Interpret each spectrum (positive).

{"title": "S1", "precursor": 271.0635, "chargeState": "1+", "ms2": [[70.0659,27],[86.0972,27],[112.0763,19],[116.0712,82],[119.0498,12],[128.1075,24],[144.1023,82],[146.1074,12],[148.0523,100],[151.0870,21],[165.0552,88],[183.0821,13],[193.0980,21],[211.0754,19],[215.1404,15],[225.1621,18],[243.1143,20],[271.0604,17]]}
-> Low-mass fragments fit 70.0659 C4H8N+. It comes off at 8.6 min.

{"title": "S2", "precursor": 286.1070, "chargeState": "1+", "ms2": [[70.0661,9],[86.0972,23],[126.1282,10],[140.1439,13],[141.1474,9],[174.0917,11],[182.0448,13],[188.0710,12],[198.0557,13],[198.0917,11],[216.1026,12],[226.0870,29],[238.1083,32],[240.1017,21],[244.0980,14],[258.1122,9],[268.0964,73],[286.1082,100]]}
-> The ion is C16H16NO4+. It comes off at 8.6 min.

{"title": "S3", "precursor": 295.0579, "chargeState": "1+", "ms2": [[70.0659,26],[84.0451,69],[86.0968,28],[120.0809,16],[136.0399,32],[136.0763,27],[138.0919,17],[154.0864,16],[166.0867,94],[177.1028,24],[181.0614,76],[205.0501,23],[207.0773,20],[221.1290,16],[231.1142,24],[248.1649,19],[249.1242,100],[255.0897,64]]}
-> Low-mass fragments fit 136.0763 C8H10NO+, 120.0809 C8H10N+, 86.0968 C5H12N+, 84.0451 C4H6NO+, 70.0659 C4H8N+. It comes off at 8.6 min.

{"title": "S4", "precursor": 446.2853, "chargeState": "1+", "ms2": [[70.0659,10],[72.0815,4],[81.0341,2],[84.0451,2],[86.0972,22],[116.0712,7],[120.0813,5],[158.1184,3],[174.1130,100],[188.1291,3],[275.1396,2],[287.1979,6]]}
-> Candidate ion formulas, none certain: C21H40N3O7+ (score 0.26, explains 83%). Low-mass fragments fit 174.1130 C8H16NO3+, 116.0712 C5H10NO2+, 86.0972 C5H12N+, 70.0659 C4H8N+. It comes off at 8.6 min.

{"title": "S5", "precursor": 292.1176, "chargeState": "1+", "ms2": [[81.0343,16,"C5H5O+"],[147.0925,14],[148.0523,26,"C9H8O2+•"],[149.0602,28,"C9H9O2+"],[163.0754,33,"C10H11O2+"],[171.0423,19],[186.0555,21,"C11H8NO2+"],[190.0868,14,"C11H12NO2+"],[214.0867,32,"C13H12NO2+"],[228.1021,14,"C14H14NO2+"],[230.0556,28],[232.0972,15,"C13H14NO3+"],[246.1124,100],[256.0971,30,"C15H14NO3+"],[274.0717,16],[274.1081,32,"C15H16NO4+"],[275.1747,16],[292.1195,82,"C15H18NO5+ (precursor)"]]}
-> The ion is C15H18NO5+. Confidence 1.00. It comes off at 8.6 min.

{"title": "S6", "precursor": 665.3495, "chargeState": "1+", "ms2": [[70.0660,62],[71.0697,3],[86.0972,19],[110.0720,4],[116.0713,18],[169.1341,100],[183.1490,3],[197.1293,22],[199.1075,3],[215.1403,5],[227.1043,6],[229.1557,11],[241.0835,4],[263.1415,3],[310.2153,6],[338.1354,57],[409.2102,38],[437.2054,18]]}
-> Low-mass fragments fit 169.1341 C9H17N2O+, 116.0713 C5H10NO2+, 86.0972 C5H12N+, 70.0660 C4H8N+. It comes off at 8.6 min.

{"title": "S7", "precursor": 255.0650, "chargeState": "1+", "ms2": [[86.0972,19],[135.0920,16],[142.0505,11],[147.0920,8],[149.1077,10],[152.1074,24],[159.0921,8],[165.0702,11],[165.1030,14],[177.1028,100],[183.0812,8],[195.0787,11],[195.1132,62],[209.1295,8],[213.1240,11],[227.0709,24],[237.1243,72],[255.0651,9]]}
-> Precursor loses CO to 227.0709. Low-mass fragments fit 147.0920 C9H11N2+, 135.0920 C8H11N2+, 86.0972 C5H12N+. It comes off at 8.6 min.

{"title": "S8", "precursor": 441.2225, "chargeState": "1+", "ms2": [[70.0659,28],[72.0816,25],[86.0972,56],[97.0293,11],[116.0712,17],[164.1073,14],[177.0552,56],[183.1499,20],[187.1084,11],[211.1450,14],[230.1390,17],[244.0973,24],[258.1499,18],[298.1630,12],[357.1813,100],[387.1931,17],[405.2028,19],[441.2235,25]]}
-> Candidate ion formulas, none certain: C21H33N2O8+ (score 0.47, explains 92%). Precursor loses 2 H2O to 405.2028, 3 H2O to 387.1931. Low-mass fragments fit 116.0712 C5H10NO2+, 97.0293 C5H5O2+, 86.0972 C5H12N+, 72.0816 C4H10N+, 70.0659 C4H8N+. It comes off at 8.6 min.

{"title": "S9", "precursor": 295.1286, "chargeState": "1+", "ms2": [[70.0659,25,"C4H8N+"],[84.0452,74,"C4H6NO+"],[86.0973,19,"C5H12N+"],[120.0813,12,"C8H10N+"],[136.0403,21,"C7H6NO2+"],[136.0762,16,"C8H10NO+"],[138.0915,14,"C8H12NO+"],[166.0867,54,"C9H12NO2+"],[181.0616,49,"C8H9N2O3+"],[205.0498,16,"C11H9O4+"],[207.0780,20,"C10H11N2O3+"],[231.1130,12,"C13H15N2O2+"],[241.0923,13],[249.1242,81,"C13H17N2O3+"],[249.1602,11],[250.0528,11],[255.0897,100],[264.0947,18]]}
-> C14H19N2O5+; most likely C14H18N2O5 as [M+H]+. No structure assigned. Confidence 0.86. It comes off at 8.6 min.

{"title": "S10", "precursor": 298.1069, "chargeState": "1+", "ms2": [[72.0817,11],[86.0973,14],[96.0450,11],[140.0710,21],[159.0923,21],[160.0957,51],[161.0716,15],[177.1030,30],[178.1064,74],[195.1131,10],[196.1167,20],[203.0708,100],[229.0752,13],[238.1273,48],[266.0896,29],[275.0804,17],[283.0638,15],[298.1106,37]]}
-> Tentative composition C17H16NO4+. It comes off at 8.6 min.

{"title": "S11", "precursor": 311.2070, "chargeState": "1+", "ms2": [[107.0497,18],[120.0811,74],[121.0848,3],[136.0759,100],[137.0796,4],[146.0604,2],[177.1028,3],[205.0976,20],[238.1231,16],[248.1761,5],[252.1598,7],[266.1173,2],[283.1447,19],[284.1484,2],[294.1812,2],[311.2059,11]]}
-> Candidate ion formulas, none certain: C15H27N4O3+ (score 0.81, explains 66%). The first would be C15H26N4O3 as [M+H]+. Under C15H27N4O3+: peaks explained: 252.1598 C14H22NO3+, 248.1761 C14H22N3O+, 136.0759 C8H10NO+, 120.0811 C8H10N+, 107.0497 C7H7O+. It comes off at 8.6 min.

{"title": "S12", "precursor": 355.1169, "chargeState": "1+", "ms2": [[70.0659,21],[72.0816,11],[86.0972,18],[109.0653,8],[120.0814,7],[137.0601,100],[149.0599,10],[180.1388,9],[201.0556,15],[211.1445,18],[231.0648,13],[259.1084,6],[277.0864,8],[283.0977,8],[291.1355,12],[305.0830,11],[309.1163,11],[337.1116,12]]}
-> Candidate ion formulas, none certain: C12H23N2O8S+ (score 0.22, explains 78%). Low-mass fragments fit 120.0814 C8H10N+, 109.0653 C7H9O+, 86.0972 C5H12N+, 72.0816 C4H10N+, 70.0659 C4H8N+. It comes off at 8.6 min.

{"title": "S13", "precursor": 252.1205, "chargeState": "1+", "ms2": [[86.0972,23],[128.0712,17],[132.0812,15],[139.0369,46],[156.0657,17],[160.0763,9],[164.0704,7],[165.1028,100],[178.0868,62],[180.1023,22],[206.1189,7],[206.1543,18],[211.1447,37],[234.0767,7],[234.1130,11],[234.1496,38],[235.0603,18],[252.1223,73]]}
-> Low-mass fragments fit 128.0712 C6H10NO2+, 86.0972 C5H12N+. It comes off at 8.6 min.

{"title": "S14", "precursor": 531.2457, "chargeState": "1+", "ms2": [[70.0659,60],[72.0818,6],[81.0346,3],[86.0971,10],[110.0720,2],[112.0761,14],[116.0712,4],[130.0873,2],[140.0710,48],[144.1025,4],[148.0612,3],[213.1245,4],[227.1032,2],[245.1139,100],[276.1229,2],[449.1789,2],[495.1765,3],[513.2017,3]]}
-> Low-mass fragments fit 140.0710 C7H10NO2+, 112.0761 C6H10NO+, 86.0971 C5H12N+, 70.0659 C4H8N+. It comes off at 8.6 min.

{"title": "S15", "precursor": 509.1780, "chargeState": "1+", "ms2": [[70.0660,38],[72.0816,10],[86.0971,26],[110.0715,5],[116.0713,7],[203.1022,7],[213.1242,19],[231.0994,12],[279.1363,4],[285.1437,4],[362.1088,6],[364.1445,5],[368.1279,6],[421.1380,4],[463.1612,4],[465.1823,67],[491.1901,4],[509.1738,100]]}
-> Low-mass fragments fit 116.0713 C5H10NO2+, 110.0715 C5H8N3+, 86.0971 C5H12N+, 72.0816 C4H10N+, 70.0660 C4H8N+. It comes off at 8.6 min.

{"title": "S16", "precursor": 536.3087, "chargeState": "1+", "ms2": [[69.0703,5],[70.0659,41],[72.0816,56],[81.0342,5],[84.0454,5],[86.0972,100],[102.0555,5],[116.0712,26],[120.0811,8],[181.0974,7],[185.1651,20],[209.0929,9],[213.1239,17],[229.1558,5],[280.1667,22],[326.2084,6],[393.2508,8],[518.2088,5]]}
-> Low-mass fragments fit 120.0811 C8H10N+, 116.0712 C5H10NO2+, 86.0972 C5H12N+, 84.0454 C4H6NO+, 72.0816 C4H10N+, 70.0659 C4H8N+. It comes off at 8.6 min.

{"title": "S17", "precursor": 268.1180, "chargeState": "1+", "ms2": [[70.0659,44,"C4H8N+"],[74.0610,3],[84.0452,7,"C4H6NO+"],[97.0655,6,"C6H9O+"],[98.0969,3],[120.0661,4,"C4H10NO3+"],[139.0870,28],[144.1024,100,"C7H14NO2+"],[166.1230,8,"C10H16NO+"],[167.0821,29],[194.1176,4],[195.1496,18],[222.1134,4],[223.1448,61],[226.0870,5],[241.1553,4],[250.1087,3],[251.1399,8]]}
-> Tentative composition C13H18NO5+. Confidence 0.56. It comes off at 8.6 min.

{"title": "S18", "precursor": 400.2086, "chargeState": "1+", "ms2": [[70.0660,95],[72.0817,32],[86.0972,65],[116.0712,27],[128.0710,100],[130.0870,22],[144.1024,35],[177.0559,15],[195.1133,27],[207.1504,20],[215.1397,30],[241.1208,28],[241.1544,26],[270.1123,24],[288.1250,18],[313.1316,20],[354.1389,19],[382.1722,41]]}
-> Low-mass fragments fit 144.1024 C7H14NO2+, 130.0870 C6H12NO2+, 128.0710 C6H10NO2+, 116.0712 C5H10NO2+, 86.0972 C5H12N+, 72.0817 C4H10N+, 70.0660 C4H8N+. It comes off at 8.6 min.

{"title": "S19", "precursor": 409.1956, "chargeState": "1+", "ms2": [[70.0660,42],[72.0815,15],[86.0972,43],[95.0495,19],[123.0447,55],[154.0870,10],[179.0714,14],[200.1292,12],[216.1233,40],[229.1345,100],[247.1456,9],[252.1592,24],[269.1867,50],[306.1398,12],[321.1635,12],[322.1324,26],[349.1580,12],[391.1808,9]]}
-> Precursor loses C6H12O6 to 229.1345. Low-mass fragments fit 154.0870 C8H12NO2+, 123.0447 C7H7O2+, 95.0495 C6H7O+, 86.0972 C5H12N+, 72.0815 C4H10N+, 70.0660 C4H8N+. It comes off at 8.6 min.

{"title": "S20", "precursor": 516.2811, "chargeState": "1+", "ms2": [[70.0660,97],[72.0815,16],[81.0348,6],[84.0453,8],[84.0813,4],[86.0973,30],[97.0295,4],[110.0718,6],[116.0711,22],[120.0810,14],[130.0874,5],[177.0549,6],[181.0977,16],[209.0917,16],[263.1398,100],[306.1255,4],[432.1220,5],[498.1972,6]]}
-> Candidate ion formulas, none certain: C26H38N5O6+ (score 0.14, explains 87%). Low-mass fragments fit 130.0874 C6H12NO2+, 120.0810 C8H10N+, 116.0711 C5H10NO2+, 110.0718 C5H8N3+, 86.0973 C5H12N+, 84.0453 C4H6NO+, 72.0815 C4H10N+, 70.0660 C4H8N+. It comes off at 8.6 min.

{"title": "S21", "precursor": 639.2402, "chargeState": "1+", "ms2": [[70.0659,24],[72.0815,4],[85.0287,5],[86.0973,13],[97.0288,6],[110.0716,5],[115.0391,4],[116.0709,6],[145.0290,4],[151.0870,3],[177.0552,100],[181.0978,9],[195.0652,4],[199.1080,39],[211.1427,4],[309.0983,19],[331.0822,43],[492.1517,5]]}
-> Low-mass fragments fit 116.0709 C5H10NO2+, 97.0288 C5H5O2+, 86.0973 C5H12N+, 70.0659 C4H8N+. It comes off at 8.6 min.

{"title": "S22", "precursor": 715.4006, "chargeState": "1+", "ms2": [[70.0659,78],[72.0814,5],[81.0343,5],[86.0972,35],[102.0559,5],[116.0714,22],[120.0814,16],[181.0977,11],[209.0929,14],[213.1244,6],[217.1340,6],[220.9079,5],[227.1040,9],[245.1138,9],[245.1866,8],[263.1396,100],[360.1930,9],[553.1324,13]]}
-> Low-mass fragments fit 120.0814 C8H10N+, 116.0714 C5H10NO2+, 86.0972 C5H12N+, 70.0659 C4H8N+. It comes off at 8.6 min.

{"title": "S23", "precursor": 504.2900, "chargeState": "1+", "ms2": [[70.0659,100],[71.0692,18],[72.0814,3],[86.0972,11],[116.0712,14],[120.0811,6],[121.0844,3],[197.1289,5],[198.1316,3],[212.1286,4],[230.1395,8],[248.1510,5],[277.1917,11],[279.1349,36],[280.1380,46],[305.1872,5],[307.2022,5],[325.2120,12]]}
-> Low-mass fragments fit 120.0811 C8H10N+, 116.0712 C5H10NO2+, 86.0972 C5H12N+, 70.0659 C4H8N+. It comes off at 8.6 min.

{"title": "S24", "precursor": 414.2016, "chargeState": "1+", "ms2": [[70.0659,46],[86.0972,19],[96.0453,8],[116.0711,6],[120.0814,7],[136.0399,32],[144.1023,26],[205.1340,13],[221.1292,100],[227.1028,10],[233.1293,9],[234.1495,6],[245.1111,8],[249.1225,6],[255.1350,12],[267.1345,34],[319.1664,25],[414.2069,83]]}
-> Candidate ion formulas, none certain: C22H28N3O5+ (score 0.89, explains 89%). The first would be C22H27N3O5 as [M+H]+. Under C22H28N3O5+: fragment formulas: 319.1664 C17H23N2O4+, 267.1345 C13H19N2O4+, 255.1350 C12H19N2O4+, 234.1495 C14H20NO2+, 233.1293 C13H17N2O2+, 227.1028 C10H15N2O4+, 221.1292 C12H17N2O2+, 205.1340 C12H17N2O+, 144.1023 C7H14NO2+, 136.0399 C7H6NO2+, 120.0814 C8H10N+, 116.0711 C5H10NO2+, 96.0453 C5H6NO+, 86.0972 C5H12N+, 70.0659 C4H8N+. It comes off at 8.6 min.

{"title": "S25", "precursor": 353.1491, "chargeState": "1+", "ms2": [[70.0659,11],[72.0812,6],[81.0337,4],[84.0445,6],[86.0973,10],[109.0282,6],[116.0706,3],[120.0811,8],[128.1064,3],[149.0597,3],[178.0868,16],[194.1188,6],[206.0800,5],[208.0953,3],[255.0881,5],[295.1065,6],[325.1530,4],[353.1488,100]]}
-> Low-mass fragments fit 120.0811 C8H10N+, 116.0706 C5H10NO2+, 86.0973 C5H12N+, 84.0445 C4H6NO+, 81.0337 C5H5O+, 72.0812 C4H10N+, 70.0659 C4H8N+. It comes off at 8.6 min.

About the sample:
Source given for the study: cereal vinegar sediment (food)
Acquired on: Q Exactive HF-X
Method: positive mode, HSS T3, Q Exactive HF-X
Material: cereal vinegar sediment
Extract: 80% methanol
Project: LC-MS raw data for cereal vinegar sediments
